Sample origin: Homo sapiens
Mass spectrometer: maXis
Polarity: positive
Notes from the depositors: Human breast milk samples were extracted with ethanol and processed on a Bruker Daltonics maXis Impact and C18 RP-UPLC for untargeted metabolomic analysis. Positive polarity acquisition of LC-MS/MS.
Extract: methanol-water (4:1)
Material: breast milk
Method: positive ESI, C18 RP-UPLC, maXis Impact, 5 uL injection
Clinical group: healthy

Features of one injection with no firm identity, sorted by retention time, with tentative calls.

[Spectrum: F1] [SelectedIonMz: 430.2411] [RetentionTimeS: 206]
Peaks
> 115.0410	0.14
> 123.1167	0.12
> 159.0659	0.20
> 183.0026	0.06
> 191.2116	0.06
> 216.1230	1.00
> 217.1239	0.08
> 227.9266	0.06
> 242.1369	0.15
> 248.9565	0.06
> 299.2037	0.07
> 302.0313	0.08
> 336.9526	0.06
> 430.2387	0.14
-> Best ion formula, uncertain: C21H36NO8+. This scan alone may not settle the call. (p = 0.77).
Peaks:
m/z 115.0410 C8H5N+•
m/z 123.1167 C9H15+
m/z 159.0659 C7H11O4+
m/z 216.1230 C10H18NO4+

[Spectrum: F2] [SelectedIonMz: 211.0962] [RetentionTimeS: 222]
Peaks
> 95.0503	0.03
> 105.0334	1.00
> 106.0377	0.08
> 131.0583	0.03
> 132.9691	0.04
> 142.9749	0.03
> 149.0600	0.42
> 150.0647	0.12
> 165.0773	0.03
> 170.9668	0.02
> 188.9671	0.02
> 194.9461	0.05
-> Tentatively 2-(2-Hydroxyethoxy)ethyl benzoate, O=C(OCCOCCO)c1ccccc1 (C11H14O4, [M+H]+). Likely class: Benzene and substituted derivatives. This scan alone may not settle the call. (p = 0.66).
Peaks:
m/z 105.0334 C7H5O+
m/z 149.0600 C9H9O2+ (C2H6O2 lost)
Candidates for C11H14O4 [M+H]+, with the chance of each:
0.66 2-(2-Hydroxyethoxy)ethyl benzoate, O=C(OCCOCCO)c1ccccc1
0.34 none of these

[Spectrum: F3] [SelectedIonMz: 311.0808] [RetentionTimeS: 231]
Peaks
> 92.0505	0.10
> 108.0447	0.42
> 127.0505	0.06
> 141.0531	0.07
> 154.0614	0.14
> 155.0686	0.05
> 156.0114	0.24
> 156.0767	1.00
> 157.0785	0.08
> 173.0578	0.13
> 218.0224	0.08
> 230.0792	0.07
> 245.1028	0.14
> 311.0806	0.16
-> Likely Sulfadimethoxine, COc1cc(NS(=O)(=O)c2ccc(N)cc2)nc(OC)n1 (C12H14N4O4S, [M+H]+). Likely class: Benzene and substituted derivatives. (p = 0.78).
Peaks:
m/z 92.0505 C6H6N+ (*c1ccc(N)cc1)
m/z 108.0447 C6H6NO+
m/z 127.0505 C5H7N2O2+
m/z 154.0614 C6H8N3O2+ (*Nc1cc(OC)nc(OC)n1)
m/z 156.0114 C6H6NO2S+ (*S(=O)(=O)c1ccc(N)cc1)
m/z 156.0767 C6H10N3O2+ (*Nc1cc(OC)nc(OC)n1)
m/z 173.0578 C9H7N3O+•
m/z 218.0224 C6H8N3O4S+ (*S(=O)(=O)Nc1cc(OC)nc(OC)n1)
m/z 245.1028 C12H13N4O2+ (H2O2S lost)
m/z 311.0806 C12H15N4O4S+ (precursor)
Candidates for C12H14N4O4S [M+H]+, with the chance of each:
0.78 Sulfadimethoxine, COc1cc(NS(=O)(=O)c2ccc(N)cc2)nc(OC)n1
0.09 sulphamoprine, COc1cc(OC)nc(NS(=O)(=O)c2ccc(N)cc2)n1
0.05 Sulfadoxine, COc1ncnc(NS(=O)(=O)c2ccc(N)cc2)c1OC
0.08 none of these

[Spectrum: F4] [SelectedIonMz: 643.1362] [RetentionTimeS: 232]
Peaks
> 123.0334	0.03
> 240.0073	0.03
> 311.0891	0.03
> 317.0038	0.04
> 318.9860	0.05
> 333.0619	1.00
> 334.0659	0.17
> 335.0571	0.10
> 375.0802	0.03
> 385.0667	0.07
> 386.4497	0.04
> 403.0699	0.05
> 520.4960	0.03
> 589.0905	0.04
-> Composition C24H28N8NaO8S2+; not identified further. This scan alone may not settle the call. (p = 0.96)

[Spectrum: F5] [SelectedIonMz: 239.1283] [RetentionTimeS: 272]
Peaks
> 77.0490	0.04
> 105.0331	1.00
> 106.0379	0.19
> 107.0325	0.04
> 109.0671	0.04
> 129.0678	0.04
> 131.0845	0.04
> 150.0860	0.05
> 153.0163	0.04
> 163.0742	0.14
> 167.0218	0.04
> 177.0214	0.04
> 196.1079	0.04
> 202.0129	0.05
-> Likely formula C13H18O4 ([M+H]+, ion C13H19O4+). Likely class: Benzene and substituted derivatives. This scan alone may not settle the call. (p = 0.75).
Peaks:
m/z 105.0331 C7H5O+
Candidates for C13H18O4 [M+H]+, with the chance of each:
0.06 1-(2-hydroxypropoxy)propan-2-yl benzoate, CC(O)COCC(C)OC(=O)c1ccccc1
0.05 2-(2-hydroxypropoxy)propyl benzoate, CC(O)COC(C)COC(=O)c1ccccc1
0.04 3-(3-hydroxypropoxy)propyl benzoate, O=C(OCCCOCCCO)c1ccccc1
0.85 none of these

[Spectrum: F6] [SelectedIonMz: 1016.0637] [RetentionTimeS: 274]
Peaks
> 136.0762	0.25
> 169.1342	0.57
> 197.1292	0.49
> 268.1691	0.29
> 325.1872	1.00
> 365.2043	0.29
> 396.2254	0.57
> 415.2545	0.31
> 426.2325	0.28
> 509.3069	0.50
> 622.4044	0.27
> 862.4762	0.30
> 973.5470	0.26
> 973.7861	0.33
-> By mass alone: 169.1342 C9H17N2O+, 136.0762 C8H10NO+.

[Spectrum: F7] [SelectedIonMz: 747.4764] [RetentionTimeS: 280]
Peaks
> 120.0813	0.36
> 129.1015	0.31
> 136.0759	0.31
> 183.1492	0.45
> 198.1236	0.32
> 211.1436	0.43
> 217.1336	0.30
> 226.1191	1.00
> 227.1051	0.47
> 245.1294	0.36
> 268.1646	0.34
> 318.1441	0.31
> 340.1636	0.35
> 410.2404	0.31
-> By mass alone: 136.0759 C8H10NO+, 120.0813 C8H10N+.

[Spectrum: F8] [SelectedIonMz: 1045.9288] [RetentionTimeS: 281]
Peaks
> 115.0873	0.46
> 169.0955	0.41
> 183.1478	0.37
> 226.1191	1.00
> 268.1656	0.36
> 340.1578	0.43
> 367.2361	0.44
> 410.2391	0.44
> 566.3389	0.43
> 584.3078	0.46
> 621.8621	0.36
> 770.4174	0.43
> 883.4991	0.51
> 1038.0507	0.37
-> By mass alone: 115.0873 C5H11N2O+.

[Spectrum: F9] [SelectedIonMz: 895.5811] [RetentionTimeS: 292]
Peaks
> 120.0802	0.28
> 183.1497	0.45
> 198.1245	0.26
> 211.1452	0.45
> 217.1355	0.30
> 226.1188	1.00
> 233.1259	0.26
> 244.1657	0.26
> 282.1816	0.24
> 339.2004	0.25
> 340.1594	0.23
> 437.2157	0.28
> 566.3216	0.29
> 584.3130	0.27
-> By mass alone: 120.0802 C8H10N+.

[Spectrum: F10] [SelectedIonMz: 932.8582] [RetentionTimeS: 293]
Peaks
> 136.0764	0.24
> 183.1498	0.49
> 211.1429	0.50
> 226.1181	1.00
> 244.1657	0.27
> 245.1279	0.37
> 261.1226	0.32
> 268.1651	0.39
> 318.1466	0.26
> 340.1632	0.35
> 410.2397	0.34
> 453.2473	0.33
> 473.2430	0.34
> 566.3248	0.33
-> Best ion formula, uncertain: C59H114NO6+. This scan alone may not settle the call.

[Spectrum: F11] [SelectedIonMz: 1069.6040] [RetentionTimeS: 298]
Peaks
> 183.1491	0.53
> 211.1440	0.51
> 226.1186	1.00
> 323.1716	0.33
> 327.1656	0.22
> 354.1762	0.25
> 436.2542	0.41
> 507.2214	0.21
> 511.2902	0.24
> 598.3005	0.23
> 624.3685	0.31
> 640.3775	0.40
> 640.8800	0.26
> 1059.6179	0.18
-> No annotation.

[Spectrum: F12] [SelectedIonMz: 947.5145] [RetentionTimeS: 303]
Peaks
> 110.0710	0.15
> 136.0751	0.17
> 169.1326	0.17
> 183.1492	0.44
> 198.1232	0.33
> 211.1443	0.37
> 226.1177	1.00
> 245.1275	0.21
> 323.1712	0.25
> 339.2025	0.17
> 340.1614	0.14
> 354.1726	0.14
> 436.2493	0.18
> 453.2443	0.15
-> By mass alone: 110.0710 C5H8N3+.

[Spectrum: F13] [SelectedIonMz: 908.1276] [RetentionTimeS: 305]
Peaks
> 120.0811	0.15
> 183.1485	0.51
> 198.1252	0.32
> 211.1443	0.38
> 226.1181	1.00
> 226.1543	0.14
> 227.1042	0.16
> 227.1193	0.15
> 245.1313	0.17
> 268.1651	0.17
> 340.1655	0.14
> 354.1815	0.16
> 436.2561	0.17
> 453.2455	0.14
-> By mass alone: 120.0811 C8H10N+.

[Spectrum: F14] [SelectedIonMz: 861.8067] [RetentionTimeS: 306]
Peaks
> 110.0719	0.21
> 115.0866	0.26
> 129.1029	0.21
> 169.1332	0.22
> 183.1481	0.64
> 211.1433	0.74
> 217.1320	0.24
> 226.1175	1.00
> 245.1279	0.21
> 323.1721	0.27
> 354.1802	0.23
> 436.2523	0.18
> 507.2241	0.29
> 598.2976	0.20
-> By mass alone: 129.1029 C6H13N2O+, 115.0866 C5H11N2O+.

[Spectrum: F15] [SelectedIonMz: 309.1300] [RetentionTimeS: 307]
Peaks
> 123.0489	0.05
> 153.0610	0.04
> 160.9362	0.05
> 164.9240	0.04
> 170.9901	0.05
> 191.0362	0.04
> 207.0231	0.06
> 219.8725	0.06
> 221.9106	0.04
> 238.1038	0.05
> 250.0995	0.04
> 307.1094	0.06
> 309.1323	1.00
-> Best ion formula, uncertain: C14H22NaO6+. This ion alone may not settle the call.

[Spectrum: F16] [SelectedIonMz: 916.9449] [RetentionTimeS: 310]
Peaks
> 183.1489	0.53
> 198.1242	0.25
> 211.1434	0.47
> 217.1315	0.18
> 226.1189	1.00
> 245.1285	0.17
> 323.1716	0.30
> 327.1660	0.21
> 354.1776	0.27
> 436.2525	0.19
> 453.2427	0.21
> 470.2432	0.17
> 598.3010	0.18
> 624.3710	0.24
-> No annotation.

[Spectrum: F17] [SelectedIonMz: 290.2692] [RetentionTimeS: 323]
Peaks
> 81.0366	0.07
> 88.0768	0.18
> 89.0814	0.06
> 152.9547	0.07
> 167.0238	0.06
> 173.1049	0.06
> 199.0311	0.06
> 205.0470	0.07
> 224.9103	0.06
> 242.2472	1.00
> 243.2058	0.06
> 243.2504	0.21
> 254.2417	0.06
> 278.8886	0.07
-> Composition C16H36NO3+; not identified further. This scan alone may not settle the call. (p = 0.92).
Peaks:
m/z 88.0768 C4H10NO+
m/z 242.2472 C15H32NO+ (CH4O2 lost)
Candidates, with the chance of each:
0.06 16-hydroxypalmitic acid, O=C(O)CCCCCCCCCCCCCCCO as [M+NH4]+
0.04 N,N-bis(2-hydroxyethyl)dodecan-1-amine oxide, CCCCCCCCCCCC[N+]([O-])(CCO)CCO as [M+H]+
0.03 hydroxyhexadecanoate, CCCCCCCCCCCCCCC(O)C(=O)O as [M+NH4]+
0.87 none of these

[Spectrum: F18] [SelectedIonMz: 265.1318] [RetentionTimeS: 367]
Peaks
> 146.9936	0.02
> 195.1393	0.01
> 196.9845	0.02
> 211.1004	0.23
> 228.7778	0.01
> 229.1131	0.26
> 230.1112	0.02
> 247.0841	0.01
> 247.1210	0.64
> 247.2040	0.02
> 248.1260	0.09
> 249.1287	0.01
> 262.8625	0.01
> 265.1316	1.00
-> Precursor loses H2O to 247.1210, 3 H2O to 211.1004.

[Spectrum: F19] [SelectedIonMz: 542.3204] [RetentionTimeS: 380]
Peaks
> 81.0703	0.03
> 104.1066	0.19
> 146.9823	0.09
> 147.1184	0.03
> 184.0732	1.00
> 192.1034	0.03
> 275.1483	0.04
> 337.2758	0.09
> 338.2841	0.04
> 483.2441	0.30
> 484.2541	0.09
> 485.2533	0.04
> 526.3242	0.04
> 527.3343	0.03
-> Best ion formula, uncertain: C26H50NNaO7P+. Likely class: Glycerophospholipids. (p = 0.87).
Peaks:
m/z 104.1066 C5H14NO+
m/z 146.9823 C2H5NaO4P+
m/z 337.2758 C21H37O3+

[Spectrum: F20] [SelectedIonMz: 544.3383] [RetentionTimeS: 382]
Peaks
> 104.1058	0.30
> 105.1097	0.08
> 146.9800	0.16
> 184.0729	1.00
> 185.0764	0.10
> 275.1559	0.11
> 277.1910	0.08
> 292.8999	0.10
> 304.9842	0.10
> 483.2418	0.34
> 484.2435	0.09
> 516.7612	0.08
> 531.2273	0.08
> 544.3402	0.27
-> Tentatively the lipid LPC 20:4 (C28H50NO7P, [M+H]+). (p = 0.61).
Peaks:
m/z 184.0729 C5H15NO4P+
m/z 544.3402 C28H51NO7P+ (precursor)

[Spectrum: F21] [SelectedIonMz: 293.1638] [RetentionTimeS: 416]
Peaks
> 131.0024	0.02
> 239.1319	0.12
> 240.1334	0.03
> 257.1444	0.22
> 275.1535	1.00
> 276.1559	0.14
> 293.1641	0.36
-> Precursor loses H2O to 275.1535. Tentative formulas, best first: C19H21N2O+ (score 0.95, explains 33%). Top candidate: [M+H]+ of C19H20N2O.

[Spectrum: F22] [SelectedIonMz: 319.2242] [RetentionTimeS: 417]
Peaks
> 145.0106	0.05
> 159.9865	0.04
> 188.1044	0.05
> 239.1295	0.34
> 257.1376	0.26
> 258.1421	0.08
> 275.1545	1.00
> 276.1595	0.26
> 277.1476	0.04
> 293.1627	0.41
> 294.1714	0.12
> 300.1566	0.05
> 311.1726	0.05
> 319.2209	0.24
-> Best ion formula, uncertain: C18H32NaO3+. This ion alone may not settle the call. Some main peaks are unassigned, so the spectrum may be mixed.

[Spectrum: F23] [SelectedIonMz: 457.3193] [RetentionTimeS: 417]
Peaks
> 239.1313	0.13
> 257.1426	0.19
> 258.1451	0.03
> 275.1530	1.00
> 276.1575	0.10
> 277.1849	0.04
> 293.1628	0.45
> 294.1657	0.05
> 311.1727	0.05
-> Tentative formulas, best first: C24H46N2O4P+ (score 0.49, explains 68%).

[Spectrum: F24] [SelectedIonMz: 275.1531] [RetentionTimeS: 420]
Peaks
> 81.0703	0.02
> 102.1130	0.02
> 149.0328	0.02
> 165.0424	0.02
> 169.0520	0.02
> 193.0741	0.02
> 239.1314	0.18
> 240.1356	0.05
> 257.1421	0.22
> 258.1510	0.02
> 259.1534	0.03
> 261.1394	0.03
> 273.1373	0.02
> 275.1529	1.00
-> Precursor loses H2O to 257.1421, 2 H2O to 239.1314. By mass alone: 81.0703 C6H9+.

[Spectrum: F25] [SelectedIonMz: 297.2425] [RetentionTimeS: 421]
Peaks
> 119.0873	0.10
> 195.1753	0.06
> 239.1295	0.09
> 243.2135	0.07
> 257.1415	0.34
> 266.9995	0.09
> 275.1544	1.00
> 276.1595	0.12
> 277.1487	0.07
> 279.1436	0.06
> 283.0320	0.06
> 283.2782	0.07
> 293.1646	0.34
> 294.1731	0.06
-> Best ion formula, uncertain: C18H33O3+. Some main peaks are unassigned, so the spectrum may be mixed.

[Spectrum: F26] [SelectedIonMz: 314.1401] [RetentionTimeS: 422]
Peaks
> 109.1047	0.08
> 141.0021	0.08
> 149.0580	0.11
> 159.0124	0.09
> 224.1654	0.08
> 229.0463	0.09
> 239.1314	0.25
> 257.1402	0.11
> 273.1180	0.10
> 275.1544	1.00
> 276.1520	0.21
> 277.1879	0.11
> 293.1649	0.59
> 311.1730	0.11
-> Best ion formula, uncertain: C18H20NO4+. This scan alone may not settle the call. Some main peaks are unassigned, so the spectrum may be mixed.

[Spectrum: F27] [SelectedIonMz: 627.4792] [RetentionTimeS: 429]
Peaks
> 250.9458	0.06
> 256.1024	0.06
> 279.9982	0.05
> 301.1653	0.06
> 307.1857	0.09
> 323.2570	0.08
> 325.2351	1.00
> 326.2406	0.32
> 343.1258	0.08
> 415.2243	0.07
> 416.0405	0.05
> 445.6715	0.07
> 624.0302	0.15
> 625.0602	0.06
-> Best ion formula, uncertain: C34H68NaO8+. This scan alone may not settle the call. (p = 0.74).
Peaks:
m/z 301.1653 C15H25O6+
m/z 325.2351 C17H34NaO4+

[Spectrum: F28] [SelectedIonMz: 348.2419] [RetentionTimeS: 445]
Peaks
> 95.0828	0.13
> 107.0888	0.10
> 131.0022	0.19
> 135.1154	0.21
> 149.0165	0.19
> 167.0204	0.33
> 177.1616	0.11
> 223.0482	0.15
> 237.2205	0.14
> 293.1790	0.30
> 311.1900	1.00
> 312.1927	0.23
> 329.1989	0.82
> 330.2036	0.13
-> Not annotated.

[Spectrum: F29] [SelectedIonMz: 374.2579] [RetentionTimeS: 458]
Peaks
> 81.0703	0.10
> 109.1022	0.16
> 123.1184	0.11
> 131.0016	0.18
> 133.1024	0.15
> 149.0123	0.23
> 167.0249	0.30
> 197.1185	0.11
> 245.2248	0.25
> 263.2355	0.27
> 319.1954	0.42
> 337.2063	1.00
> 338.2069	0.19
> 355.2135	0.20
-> By mass alone: 81.0703 C6H9+.
